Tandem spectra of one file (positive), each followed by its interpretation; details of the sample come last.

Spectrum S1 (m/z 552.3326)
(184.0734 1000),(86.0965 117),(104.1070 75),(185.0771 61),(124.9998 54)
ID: A weak lead: PC 18:1;O, C26H50NO9P, [M+H]+. Retention 264 s.
Peaks: 86.0965 C5H12N+; 104.1070 C5H14NO+; 124.9998 C2H6O4P+; 184.0734 C5H15NO4P+

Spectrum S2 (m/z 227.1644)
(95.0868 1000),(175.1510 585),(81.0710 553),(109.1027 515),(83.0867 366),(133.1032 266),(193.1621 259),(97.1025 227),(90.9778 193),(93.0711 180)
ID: Composition C13H23O3+; not identified further. A better scan would help confirm this. Some main peaks are unassigned, so the spectrum may be mixed. Retention 246 s.

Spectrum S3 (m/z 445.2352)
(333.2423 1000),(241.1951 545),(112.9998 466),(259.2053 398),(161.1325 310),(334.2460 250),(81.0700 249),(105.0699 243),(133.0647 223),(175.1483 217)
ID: Ion C22H38O7P+, likely [M+H]+ of C22H37O7P; structure open. Retention 258 s.
Peaks: 81.0700 C6H9+; 105.0699 C8H9+; 112.9998 CH6O4P+; 133.0647 C9H9O+; 161.1325 C12H17+; 175.1483 C13H19+; 241.1951 C18H25+; 259.2053 C18H27O+; 333.2423 C21H33O3+
Candidates for C22H37O7P [M+H]+, with the chance of each: CCC=CCC=CCC=CCC=CCCCCC(=O)OCC(O)COP(=O)(O)OC (in silico): 0.08; CCC=CCC=CCC=CCC=CCCCCC(=O)OC(CO)COP(=O)(O)OC (in silico): 0.03; not listed: 0.89

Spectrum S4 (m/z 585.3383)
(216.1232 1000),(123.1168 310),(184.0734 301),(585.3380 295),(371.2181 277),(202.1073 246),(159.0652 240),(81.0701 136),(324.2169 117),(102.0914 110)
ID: Low-mass fragments fit 102.0914 C5H12NO+, 81.0701 C6H9+. Formula candidates: C29H49N2O10+ (score 0.17, explains 83%). Retention 260 s.

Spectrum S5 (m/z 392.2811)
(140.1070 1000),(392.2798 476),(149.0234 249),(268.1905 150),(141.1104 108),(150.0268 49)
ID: Low-mass fragments fit 140.1070 C8H14NO+. Formula candidates: C23H38NO4+ (score 0.22, explains 77%). Retention 264 s.

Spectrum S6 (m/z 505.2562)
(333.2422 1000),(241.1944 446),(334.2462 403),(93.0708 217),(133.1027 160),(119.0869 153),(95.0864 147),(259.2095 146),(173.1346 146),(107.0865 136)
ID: Probably LPG 18:4, C24H41O9P, as [M+H]+. A better scan would help confirm this. Retention 244 s.
Peaks: 93.0708 C7H9+; 95.0864 C7H11+; 107.0865 C8H11+; 241.1944 C18H25+; 333.2422 C21H33O3+

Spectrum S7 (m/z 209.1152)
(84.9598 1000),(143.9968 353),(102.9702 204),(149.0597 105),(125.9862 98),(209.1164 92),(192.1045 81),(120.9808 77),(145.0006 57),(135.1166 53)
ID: Tentative composition C10H18NaO3+. This spectrum alone may not be enough to confirm it. Some main peaks are unassigned, so the spectrum may be mixed. Retention 247 s.

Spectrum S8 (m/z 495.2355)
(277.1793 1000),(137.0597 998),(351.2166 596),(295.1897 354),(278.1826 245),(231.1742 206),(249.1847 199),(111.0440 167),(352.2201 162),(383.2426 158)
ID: Low-mass fragments fit 111.0440 C6H7O2+. Retention 246 s.

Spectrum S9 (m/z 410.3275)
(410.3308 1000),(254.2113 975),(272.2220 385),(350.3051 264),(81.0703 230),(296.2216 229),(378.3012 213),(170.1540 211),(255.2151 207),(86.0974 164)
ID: Mass differences fit CH4O to 378.3012, C2H4O2 to 350.3051. Low-mass fragments fit 170.1540 C10H20NO+, 81.0703 C6H9+. Formula candidates: C24H44NO4+ (score 0.45, explains 53%). Retention 253 s.

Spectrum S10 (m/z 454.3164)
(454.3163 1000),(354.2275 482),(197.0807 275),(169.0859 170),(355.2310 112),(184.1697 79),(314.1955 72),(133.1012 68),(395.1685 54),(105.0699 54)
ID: Formula candidates: C25H44NO6+ (score 0.54, explains 65%). Assuming C25H44NO6+: assigned ions: 354.2275 C19H32NO5+, 314.1955 C16H28NO5+, 197.0807 C10H13O4+, 184.1697 C11H22NO+, 169.0859 C9H13O3+, 133.1012 C10H13+, 105.0699 C8H9+. Retention 254 s.

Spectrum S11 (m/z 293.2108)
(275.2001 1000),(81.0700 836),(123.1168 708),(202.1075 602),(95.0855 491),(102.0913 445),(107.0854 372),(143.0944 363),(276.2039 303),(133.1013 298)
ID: Mass differences fit H2O to 275.2001. Low-mass fragments fit 133.1013 C10H13+, 107.0854 C8H11+, 102.0913 C5H12NO+, 95.0855 C7H11+, 81.0700 C6H9+. Retention 254 s.

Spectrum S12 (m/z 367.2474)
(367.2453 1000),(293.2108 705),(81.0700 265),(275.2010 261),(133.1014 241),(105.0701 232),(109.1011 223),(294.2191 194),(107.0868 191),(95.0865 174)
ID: Low-mass fragments fit 133.1014 C10H13+, 109.1011 C8H13+, 105.0701 C8H9+, 81.0700 C6H9+. Retention 263 s.

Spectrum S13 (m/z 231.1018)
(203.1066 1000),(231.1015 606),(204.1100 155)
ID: Ion C14H15O3+, likely [M+H]+ of C14H14O3; structure open. Retention 262 s.
Peaks: 203.1066 C13H15O2+; 231.1015 C14H15O3+ precursor

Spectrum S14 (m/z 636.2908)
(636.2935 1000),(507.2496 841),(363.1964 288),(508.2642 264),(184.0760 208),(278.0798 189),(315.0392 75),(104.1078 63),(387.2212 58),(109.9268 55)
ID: Ion C29H47N3NaO9S+, likely [M+Na]+ of C29H47N3O9S; structure open. A better scan would help confirm this. Retention 260 s.
Peaks: 104.1078 C5H14NO+; 507.2496 C24H40N2NaO6S+; 636.2935 C29H47N3NaO9S+ precursor

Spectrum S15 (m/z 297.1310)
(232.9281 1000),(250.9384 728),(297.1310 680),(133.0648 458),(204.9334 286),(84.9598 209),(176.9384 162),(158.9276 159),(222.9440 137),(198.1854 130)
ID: Reads as inorganic or metal-containing ion. A better scan would help confirm this. Retention 244 s.

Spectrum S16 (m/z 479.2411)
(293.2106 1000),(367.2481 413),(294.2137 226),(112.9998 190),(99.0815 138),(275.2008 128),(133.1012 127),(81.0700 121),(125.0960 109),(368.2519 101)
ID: Low-mass fragments fit 133.1012 C10H13+, 125.0960 C8H13O+, 81.0700 C6H9+. Retention 262 s.

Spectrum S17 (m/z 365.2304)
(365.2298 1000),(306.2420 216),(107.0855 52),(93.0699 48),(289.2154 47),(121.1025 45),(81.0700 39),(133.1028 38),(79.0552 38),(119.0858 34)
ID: Low-mass fragments fit 119.0858 C9H11+, 107.0855 C8H11+, 93.0699 C7H9+, 81.0700 C6H9+. Retention 245 s.

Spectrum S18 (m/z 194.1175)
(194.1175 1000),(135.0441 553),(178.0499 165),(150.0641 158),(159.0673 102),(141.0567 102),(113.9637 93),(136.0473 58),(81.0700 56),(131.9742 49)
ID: Composition C11H16NO2+; not identified further. Retention 257 s.

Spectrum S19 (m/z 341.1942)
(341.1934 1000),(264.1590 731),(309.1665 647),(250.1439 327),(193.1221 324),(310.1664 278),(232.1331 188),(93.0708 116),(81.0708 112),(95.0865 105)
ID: No confident match or formula. Retention 243 s.

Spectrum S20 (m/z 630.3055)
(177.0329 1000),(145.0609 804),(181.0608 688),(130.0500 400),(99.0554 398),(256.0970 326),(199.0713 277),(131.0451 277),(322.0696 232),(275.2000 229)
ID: Tentative composition C29H48N3O10S+. Retention 245 s.
Peaks: 99.0554 C4H7N2O+; 130.0500 C5H8NO3+; 131.0451 C4H7N2O3+; 145.0609 C5H9N2O3+; 181.0608 C8H9N2O3+; 199.0713 C8H11N2O4+; 275.2000 C18H27O2+

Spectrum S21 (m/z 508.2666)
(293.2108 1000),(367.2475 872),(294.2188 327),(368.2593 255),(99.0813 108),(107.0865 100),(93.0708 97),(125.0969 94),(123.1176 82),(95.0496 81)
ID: Mass differences fit C2H8NO4P to 367.2475. Low-mass fragments fit 125.0969 C8H13O+, 95.0496 C6H7O+. Retention 247 s.

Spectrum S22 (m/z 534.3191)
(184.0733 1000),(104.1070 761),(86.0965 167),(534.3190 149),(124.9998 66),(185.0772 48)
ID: Probably PC 18:2, C26H48NO8P, as [M+H]+. Retention 262 s.
Peaks: 86.0965 C5H12N+; 104.1070 C5H14NO+; 124.9998 C2H6O4P+; 184.0733 C5H15NO4P+; 534.3190 C26H49NO8P+ precursor

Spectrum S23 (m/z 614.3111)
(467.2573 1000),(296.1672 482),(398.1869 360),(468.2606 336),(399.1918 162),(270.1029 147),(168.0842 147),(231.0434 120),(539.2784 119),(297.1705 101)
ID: Ion C29H48N3O9S+, likely [M+H]+ of C29H47N3O9S; structure open. Class: Carboxylic acids and derivatives. Another ion of the same compound would help confirm this. Retention 259 s.
Peaks: 168.0842 C9H14NS+; 270.1029 C18H12N3+; 296.1672 C16H26NO2S+; 398.1869 C19H30N2O5S+•; 467.2573 C24H39N2O5S+; 539.2784 C27H43N2O7S+

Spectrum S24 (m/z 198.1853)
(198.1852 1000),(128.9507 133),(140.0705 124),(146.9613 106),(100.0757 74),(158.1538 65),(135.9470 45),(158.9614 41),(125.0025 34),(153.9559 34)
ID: Tentative composition C12H24NO+. This spectrum alone may not be enough to confirm it. Retention 244 s.

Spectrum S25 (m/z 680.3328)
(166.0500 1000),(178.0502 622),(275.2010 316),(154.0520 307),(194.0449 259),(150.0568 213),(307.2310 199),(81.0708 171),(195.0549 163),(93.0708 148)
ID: Unknown. Retention 260 s.

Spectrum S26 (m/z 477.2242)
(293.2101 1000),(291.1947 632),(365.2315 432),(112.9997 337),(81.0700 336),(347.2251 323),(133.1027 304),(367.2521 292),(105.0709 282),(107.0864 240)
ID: Tentative composition C24H33N2O8+. This spectrum alone may not be enough to confirm it. Retention 250 s.
Peaks: 81.0700 C6H9+; 105.0709 C8H9+; 107.0864 C8H11+; 291.1947 C18H27O3+; 293.2101 C18H29O3+; 365.2315 C21H33O5+

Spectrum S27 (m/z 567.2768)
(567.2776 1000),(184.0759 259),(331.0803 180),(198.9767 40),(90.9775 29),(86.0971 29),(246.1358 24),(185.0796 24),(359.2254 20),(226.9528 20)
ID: Low-mass fragments fit 86.0971 C5H12N+. Retention 255 s.

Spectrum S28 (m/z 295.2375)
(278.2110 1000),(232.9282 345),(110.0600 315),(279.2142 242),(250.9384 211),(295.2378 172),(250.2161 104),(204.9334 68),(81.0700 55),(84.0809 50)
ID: Tentative composition C17H31N2O2+. Retention 258 s.
Peaks: 81.0700 C6H9+; 84.0809 C5H10N+; 110.0600 C6H8NO+; 250.2161 C16H28NO+; 278.2110 C17H28NO2+; 295.2378 C17H31N2O2+ precursor

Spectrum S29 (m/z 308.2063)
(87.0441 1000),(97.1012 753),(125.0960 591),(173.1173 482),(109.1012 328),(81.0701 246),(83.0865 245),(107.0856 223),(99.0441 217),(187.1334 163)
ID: Formula candidates: C14H30NO6+ (score 0.54, explains 75%). If right, neutral C14H26O6, [M+NH4]+. Assuming C14H30NO6+: assigned ions: 187.1334 C10H19O3+, 173.1173 C9H17O3+, 125.0960 C8H13O+, 109.1012 C8H13+, 107.0856 C8H11+, 99.0441 C5H7O2+, 97.1012 C7H13+, 87.0441 C4H7O2+, 83.0865 C6H11+, 81.0701 C6H9+. Retention 248 s.

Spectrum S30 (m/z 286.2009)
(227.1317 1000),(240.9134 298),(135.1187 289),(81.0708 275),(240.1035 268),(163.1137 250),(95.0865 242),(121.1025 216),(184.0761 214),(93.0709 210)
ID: Tentative composition C15H28NO4+. Some main peaks are unassigned, so the spectrum may be mixed. Retention 255 s.

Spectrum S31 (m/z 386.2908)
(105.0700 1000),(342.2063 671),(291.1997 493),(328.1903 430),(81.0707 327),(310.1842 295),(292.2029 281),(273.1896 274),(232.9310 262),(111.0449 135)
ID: Tentative composition C21H40NO5+. A better scan would help confirm this. Retention 264 s.

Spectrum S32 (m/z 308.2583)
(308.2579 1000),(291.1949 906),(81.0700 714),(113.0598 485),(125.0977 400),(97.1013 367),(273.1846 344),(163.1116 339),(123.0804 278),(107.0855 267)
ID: Composition C19H34NO2+; not identified further. Retention 263 s.
Peaks: 81.0700 C6H9+; 97.1013 C7H13+; 107.0855 C8H11+; 113.0598 C6H9O2+; 123.0804 C8H11O+; 163.1116 C11H15O+; 308.2579 C19H34NO2+ precursor

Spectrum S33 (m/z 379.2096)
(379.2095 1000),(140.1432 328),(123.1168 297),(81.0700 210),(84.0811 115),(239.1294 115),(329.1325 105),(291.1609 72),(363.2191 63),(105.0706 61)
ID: Low-mass fragments fit 140.1432 C9H18N+, 105.0706 C8H9+, 84.0811 C5H10N+, 81.0700 C6H9+. Retention 252 s.

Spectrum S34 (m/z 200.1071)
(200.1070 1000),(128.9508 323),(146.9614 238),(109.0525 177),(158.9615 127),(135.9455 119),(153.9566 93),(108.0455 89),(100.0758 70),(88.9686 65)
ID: Ion C13H14NO+, likely [M+H]+ of C13H13NO; structure open. Retention 260 s.

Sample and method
Sample origin: Zea mays with Bacillus subtilis
Acquired on: Q-Exactive
Preparation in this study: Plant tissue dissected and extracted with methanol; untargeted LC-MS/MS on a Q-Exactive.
This injection: material: corn plant tissue; extract: methanol; treatment: Bacillus subtilis inoculation
Project: Corn-Bacillus Interaction V
